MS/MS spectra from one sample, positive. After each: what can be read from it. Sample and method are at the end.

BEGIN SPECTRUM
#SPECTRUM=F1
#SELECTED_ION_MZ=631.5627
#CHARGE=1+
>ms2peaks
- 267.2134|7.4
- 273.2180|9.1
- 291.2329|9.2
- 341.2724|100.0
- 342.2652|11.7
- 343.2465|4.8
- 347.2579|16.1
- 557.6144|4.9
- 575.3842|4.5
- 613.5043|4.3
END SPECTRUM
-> The ion is C41H75O4+. This scan alone may not settle the call. Some main peaks are unassigned, so the spectrum may be mixed. Retention 29.7 min.

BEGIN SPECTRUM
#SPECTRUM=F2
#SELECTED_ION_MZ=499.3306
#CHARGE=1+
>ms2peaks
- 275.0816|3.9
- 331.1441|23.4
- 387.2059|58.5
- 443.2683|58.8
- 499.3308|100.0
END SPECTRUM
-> Best ion formula, uncertain: C31H48O3P+. Retention 29.8 min.
Peak assignments: 275.0816 C15H16O3P+ | 331.1441 C19H24O3P+ loss of C12H24 | 387.2059 C23H32O3P+ loss of C8H16 | 443.2683 C27H40O3P+ loss of C4H8 | 499.3308 C31H48O3P+ precursor

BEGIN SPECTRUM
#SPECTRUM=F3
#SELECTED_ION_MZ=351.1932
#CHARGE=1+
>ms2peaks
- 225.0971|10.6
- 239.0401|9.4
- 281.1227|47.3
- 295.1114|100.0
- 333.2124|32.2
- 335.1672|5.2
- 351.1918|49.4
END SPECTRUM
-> The ion is C23H27O3+. This scan alone may not settle the call. Some main peaks are unassigned, so the spectrum may be mixed. Retention 29.8 min.

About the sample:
Organism or sample type: Homo sapiens
MS platform: LTQ Orbitrap Velos
Preparation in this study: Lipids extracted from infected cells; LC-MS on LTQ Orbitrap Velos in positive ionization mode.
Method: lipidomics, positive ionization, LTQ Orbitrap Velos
Time: 0 h post-infection
Dose: MOI 5
Strain: 2B4
Material: cells
Treatment: icSARS-CoV infection
Data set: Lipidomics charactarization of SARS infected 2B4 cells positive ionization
Tags: proteomics
